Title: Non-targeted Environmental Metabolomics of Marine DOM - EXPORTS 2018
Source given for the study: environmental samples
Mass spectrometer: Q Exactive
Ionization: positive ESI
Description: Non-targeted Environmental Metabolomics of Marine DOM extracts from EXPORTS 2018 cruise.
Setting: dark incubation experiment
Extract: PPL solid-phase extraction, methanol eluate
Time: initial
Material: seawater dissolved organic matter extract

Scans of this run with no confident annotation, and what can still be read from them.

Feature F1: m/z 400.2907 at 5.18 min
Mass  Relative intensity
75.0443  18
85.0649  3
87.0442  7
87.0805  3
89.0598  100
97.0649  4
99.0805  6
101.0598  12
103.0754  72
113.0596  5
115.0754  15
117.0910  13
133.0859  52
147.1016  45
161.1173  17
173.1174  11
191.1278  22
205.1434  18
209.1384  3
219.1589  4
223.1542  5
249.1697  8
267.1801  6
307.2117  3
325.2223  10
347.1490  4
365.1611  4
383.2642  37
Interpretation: C18H42NO8+; most likely C18H38O8 as [M+NH4]+. No structure assigned. Likely class: Organooxygen compounds. Confidence 0.84.
Peaks: 75.0443 C3H7O2+; 87.0442 C4H7O2+; 89.0598 C4H9O2+; 97.0649 C6H9O+; 99.0805 C6H11O+; 101.0598 C5H9O2+; 103.0754 C5H11O2+; 113.0596 C6H9O2+; 115.0754 C6H11O2+; 117.0910 C6H13O2+; 133.0859 C6H13O3+; 147.1016 C7H15O3+; 161.1173 C8H17O3+; 173.1174 C9H17O3+; 191.1278 C9H19O4+; 205.1434 C10H21O4+; 223.1542 C10H23O5+; 267.1801 C12H27O6+; 325.2223 C15H33O7+; 383.2642 C18H39O8+

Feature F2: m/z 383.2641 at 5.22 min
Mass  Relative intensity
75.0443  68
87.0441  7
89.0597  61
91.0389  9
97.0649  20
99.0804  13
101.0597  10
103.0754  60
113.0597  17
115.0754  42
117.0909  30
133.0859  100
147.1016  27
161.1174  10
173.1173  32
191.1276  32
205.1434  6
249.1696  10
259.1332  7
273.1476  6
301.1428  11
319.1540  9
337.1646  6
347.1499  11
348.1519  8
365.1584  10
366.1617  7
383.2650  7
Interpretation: C18H39O8+; most likely C18H38O8 as [M+H]+. No structure assigned. Likely class: Organooxygen compounds. Confidence 0.88.
Peaks: 75.0443 C3H7O2+; 87.0441 C4H7O2+; 89.0597 C4H9O2+; 91.0389 C3H7O3+; 97.0649 C6H9O+; 99.0804 C6H11O+; 101.0597 C5H9O2+; 103.0754 C5H11O2+; 113.0597 C6H9O2+; 115.0754 C6H11O2+; 117.0909 C6H13O2+; 133.0859 C6H13O3+; 147.1016 C7H15O3+; 161.1174 C8H17O3+; 173.1173 C9H17O3+; 191.1276 C9H19O4+; 205.1434 C10H21O4+; 249.1696 C12H25O5+; 383.2650 C18H39O8+ precursor

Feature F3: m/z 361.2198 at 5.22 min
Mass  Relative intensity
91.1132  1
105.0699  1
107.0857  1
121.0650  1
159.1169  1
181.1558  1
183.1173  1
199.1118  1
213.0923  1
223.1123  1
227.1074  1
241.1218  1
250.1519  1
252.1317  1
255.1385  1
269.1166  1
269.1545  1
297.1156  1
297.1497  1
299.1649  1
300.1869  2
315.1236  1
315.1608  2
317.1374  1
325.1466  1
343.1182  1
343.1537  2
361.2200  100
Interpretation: The ion is C16H34NaO7+. Another ion of the same compound would help confirm this.
